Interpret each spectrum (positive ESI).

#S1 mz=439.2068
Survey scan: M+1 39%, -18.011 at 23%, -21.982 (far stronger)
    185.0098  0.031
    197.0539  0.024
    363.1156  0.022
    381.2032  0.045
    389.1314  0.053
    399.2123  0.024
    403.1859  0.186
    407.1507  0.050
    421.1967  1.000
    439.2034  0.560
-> Neutral losses: H2O to 421.1967, 2 H2O to 403.1859. RT 10.6 min. CE 32.

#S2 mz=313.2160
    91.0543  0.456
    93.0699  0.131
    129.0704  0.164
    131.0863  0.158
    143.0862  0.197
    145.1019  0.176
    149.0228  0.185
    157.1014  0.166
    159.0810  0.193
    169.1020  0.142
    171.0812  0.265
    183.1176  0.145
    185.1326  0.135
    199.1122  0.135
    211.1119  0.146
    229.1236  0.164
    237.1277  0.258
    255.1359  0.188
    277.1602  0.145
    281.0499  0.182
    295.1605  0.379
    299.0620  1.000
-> Small ions: 157.1014 C12H13+, 145.1019 C11H13+, 143.0862 C11H11+, 129.0704 C10H9+, 93.0699 C7H9+, 91.0543 C7H7+. Often a marker: 91.0543 (benzyl or tropylium); isomers are possible. The spectrum may be mixed. RT 10.6 min. CE 32.

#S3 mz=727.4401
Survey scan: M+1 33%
    357.1986  0.028
    375.2139  1.000 C20H32NaO5+
-> Ion formula probably C40H64NaO10+. A better scan would help confirm this. RT 10.6 min. CE 32.

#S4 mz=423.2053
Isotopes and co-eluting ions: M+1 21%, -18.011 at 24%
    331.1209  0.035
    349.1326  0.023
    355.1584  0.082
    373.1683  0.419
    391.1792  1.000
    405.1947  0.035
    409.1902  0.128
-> Neutral losses: CH4O to 391.1792. Candidate ion formulas, none certain: C19H35O8S+ 0.19. RT 10.6 min. CE 32.

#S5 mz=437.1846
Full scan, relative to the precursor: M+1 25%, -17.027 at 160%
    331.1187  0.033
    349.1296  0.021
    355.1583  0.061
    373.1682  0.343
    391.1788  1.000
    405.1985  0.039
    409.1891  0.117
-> Neutral losses: CO to 409.1891, CH2O2 to 391.1788, CH2O2 + H2O to 373.1682. RT 10.6 min. CE 32.

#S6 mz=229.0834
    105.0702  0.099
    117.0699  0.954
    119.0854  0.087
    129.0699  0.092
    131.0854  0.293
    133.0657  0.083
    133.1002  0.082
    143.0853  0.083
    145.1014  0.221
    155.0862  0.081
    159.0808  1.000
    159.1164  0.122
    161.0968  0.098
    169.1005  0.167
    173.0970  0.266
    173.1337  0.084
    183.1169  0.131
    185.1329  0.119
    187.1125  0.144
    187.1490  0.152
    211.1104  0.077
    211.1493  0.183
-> Small ions: 145.1014 C11H13+, 143.0853 C11H11+, 131.0854 C10H11+, 129.0699 C10H9+, 119.0854 C9H11+, 117.0699 C9H9+, 105.0702 C8H9+. Candidate ion formulas, none certain: C12H14NaO3+ 0.13. The spectrum may be mixed. RT 10.6 min. CE 32.

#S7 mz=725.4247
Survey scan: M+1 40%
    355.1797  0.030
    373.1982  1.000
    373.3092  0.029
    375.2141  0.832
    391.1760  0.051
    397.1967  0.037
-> Candidate ion formulas, none certain: C36H62N4O9P+ 0.12. RT 10.6 min. CE 32.

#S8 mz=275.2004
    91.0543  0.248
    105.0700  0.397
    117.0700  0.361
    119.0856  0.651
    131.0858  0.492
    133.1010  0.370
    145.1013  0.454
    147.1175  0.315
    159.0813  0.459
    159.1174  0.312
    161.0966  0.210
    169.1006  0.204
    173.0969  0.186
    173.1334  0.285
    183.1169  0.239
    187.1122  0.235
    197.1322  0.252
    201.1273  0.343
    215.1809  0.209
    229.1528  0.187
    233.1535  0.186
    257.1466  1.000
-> Small ions: 159.1174 C12H15+, 147.1175 C11H15+, 145.1013 C11H13+, 133.1010 C10H13+, 131.0858 C10H11+, 119.0856 C9H11+, 117.0700 C9H9+, 105.0700 C8H9+, 91.0543 C7H7+. Often a marker: 91.0543 (benzyl or tropylium); isomers are possible. The spectrum may be mixed. RT 10.7 min. CE 32.

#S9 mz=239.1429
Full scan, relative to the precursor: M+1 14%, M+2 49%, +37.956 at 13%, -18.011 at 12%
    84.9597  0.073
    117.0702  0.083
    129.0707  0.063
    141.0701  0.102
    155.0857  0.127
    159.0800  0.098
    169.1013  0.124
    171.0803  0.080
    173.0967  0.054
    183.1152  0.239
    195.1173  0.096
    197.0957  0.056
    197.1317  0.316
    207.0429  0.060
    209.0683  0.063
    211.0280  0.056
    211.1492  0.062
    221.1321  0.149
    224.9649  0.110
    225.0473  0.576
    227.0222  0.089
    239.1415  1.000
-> Neutral losses: H2O to 221.1321, CO to 211.1492, C2H2O to 197.1317, C5H8 to 171.0803. Small ions: 169.1013 C13H13+, 155.0857 C12H11+, 141.0701 C11H9+, 117.0702 C9H9+. RT 10.7 min. CE 32.

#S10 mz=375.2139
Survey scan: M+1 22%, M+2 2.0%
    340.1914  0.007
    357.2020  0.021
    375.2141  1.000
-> Ion formula C20H32NaO5+; adduct and structure open. A better scan would help confirm this. RT 10.7 min. CE 32.

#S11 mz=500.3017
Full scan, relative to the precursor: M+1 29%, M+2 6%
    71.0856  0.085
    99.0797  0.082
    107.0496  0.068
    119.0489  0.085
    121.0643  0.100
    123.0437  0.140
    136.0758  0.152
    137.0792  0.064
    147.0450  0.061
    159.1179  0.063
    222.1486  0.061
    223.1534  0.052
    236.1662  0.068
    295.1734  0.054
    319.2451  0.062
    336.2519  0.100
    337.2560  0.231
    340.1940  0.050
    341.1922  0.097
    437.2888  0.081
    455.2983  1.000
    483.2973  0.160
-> Ion formula C29H42NO6+; adduct and structure open. A better scan would help confirm this. Some main peaks are unassigned, so the spectrum may be mixed. RT 10.7 min. CE 32.

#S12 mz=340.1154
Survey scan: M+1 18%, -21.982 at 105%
    85.0229  0.018
    100.1122  0.036 C6H14N+
    176.1799  0.018
    201.0549  0.018 C12H9O3+
    340.1144  1.000 C17H19NNaO5+ (precursor)
-> Ion formula probably C17H19NNaO5+. RT 10.7 min. CE 32.
Ranked candidates for C17H19NO5 [M+Na]+: CCN(CC)CCOC(=O)c1cc2cc3c(cc2o1)OC=CO3, p=10%; other, p=90%

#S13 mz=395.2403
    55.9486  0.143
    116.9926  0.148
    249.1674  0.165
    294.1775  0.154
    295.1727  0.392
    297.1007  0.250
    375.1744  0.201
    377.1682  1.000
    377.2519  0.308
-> Ion formula probably C20H36NaO6+. A better scan would help confirm this. The spectrum may be mixed. RT 10.7 min. CE 32.

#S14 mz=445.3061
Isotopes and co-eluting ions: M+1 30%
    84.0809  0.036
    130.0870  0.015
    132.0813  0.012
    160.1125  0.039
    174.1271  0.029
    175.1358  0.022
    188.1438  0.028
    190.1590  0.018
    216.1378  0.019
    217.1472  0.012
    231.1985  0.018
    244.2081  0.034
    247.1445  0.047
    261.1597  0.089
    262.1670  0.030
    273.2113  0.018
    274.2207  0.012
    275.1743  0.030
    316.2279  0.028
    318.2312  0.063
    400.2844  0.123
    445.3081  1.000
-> Neutral losses: CH3NO to 400.2844. Candidate ion formulas, none certain: C26H41N2O4+ 0.60. If right, neutral C26H40N2O4, [M+H]+. If C26H41N2O4+: fragments: 400.2844 C25H38NO3+, 316.2279 C20H30NO2+, 261.1597 C15H21N2O2+, 247.1445 C14H19N2O2+, 216.1378 C14H18NO+, 190.1590 C13H20N+, 188.1438 C13H18N+, 174.1271 C12H16N+, 160.1125 C11H14N+, 132.0813 C9H10N+, 130.0870 C6H12NO2+, 84.0809 C5H10N+. RT 10.7 min. CE 32.

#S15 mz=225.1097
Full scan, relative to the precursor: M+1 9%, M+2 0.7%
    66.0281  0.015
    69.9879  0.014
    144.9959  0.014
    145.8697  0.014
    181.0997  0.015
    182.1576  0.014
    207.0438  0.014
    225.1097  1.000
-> Ion formula probably C10H18NaO4+. Another ion of the same compound would help confirm this. RT 10.7 min. CE 32.

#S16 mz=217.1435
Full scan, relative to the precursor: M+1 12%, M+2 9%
    55.0545  0.110 C4H7+
    67.0544  0.055 C5H7+
    69.0339  0.043 C4H5O+
    79.0538  0.052 C6H7+
    81.0703  0.058 C6H9+
    83.0856  0.165 C6H11+
    93.0703  0.055 C7H9+
    97.1013  0.583 C7H13+
    99.0805  0.270 C6H11O+
    107.0857  0.215 C8H11+
    125.0963  1.000 C8H13O+
    135.0806  0.237 C9H11O+
    153.0911  0.197 C9H13O2+
    157.0942  0.057
    157.1251  0.098
    185.1188  0.051
    186.9697  0.067
    189.0191  0.224
    199.1115  0.059
    202.9616  0.133
    203.0149  0.072
    203.1279  0.799 C10H19O4+
-> [M+H]+ of C11H20O4; a weak lead is Dimethyl azelate, COC(=O)CCCCCCCC(=O)OC or something close to it. Likely class: Fatty Acyls. RT 10.7 min. CE 32.
Ranked candidates for C11H20O4 [M+H]+: Dimethyl azelate, COC(=O)CCCCCCCC(=O)OC, p=40%; 10-Methoxy-10-oxodecanoic acid, COC(=O)CCCCCCCCC(=O)O, p=4%; other, p=56%

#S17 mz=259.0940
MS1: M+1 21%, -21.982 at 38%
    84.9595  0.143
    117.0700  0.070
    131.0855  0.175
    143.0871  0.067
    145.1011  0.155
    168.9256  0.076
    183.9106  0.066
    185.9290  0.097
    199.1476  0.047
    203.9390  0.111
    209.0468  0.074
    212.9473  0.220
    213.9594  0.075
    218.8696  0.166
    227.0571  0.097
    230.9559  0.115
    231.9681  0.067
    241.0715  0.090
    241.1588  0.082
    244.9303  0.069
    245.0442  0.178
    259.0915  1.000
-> Small ions: 145.1011 C11H13+, 131.0855 C10H11+, 117.0700 C9H9+. RT 10.7 min. CE 32.

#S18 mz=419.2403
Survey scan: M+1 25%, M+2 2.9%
    198.9611  0.005
    357.2017  0.011
    383.2141  0.008
    387.1330  0.006
    401.2292  0.134 C22H34NaO5+
    401.3449  0.007
    419.2401  1.000 C22H36NaO6+ (precursor)
-> Likely formula C22H36O6 ([M+Na]+, ion C22H36NaO6+). A better scan would help confirm this. RT 10.7 min. CE 32.

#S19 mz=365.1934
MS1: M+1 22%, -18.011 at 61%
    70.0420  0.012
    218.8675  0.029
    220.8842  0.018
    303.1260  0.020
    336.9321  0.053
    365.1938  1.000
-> Ion formula probably C18H30NaO6+. Another ion of the same compound would help confirm this. RT 10.7 min. CE 32.

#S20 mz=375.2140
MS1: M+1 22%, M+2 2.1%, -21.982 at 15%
    93.7958  0.010
    357.2040  0.028 C20H30NaO4+
    375.2142  1.000 C20H32NaO5+ (precursor)
-> Ion formula C20H32NaO5+; adduct and structure open. A better scan would help confirm this. RT 10.8 min. CE 32.
Ranked candidates for C20H32O5 [M+Na]+: PGI2, CCCCCC(O)C=CC1C(O)CC2OC(=CCCCC(=O)O)CC21, p=14%; Prostaglandin E2, CCCCCC(O)C=CC1C(O)CC(=O)C1CC=CCCCC(=O)O, p=7%; other, p=79%

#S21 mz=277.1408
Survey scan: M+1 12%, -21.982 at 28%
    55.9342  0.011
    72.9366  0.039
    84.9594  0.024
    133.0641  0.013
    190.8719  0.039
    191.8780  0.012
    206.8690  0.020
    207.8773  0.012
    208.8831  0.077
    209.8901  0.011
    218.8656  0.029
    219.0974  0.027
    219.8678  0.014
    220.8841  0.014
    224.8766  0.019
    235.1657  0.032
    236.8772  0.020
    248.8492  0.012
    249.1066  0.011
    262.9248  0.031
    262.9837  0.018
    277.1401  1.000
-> Likely inorganic or metal-containing ion. RT 10.8 min. CE 32.

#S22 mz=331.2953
    81.0698  0.051 C6H9+
    95.0852  0.044 C7H11+
    107.0857  0.052 C8H11+
    129.0698  0.042 C10H9+
    131.0858  0.044 C10H11+
    143.0855  0.075 C11H11+
    145.1008  0.045 C11H13+
    155.1434  0.046 C10H19O+
    157.1012  0.044 C12H13+
    159.1165  0.049 C12H15+
    171.0808  0.046
    171.1169  0.072 C13H15+
    183.1170  0.045
    201.1277  0.051
    212.2008  1.000 C13H26NO+
    229.1212  0.046
    237.1282  0.041
    281.1900  0.042
    295.1680  0.067
    299.1998  0.218
    313.1782  0.161
    331.3000  0.104
-> Likely formula C18H39N2O3 ([M]+, ion C18H39N2O3+). Likely class: Fatty Acyls. A better scan would help confirm this. The spectrum may be mixed. RT 10.8 min. CE 32.
Ranked candidates for C18H39N2O3 [M]+: CCCCCCCCCC(=O)NCCC[N+](C)(C)CC(O)CO, p=46%; other, p=54%

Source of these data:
MS platform: Thermo Q Exactive HF-X Orbitrap
Preparation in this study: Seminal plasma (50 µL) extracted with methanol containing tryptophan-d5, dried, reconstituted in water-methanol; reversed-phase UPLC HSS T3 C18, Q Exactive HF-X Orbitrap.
Run details: run type: pooled QC; chromatography: Reversed phase; Acquity UPLC HSS T3 C18 (100 x 2.1mm, 1.8um); material: Seminal plasma
Dataset: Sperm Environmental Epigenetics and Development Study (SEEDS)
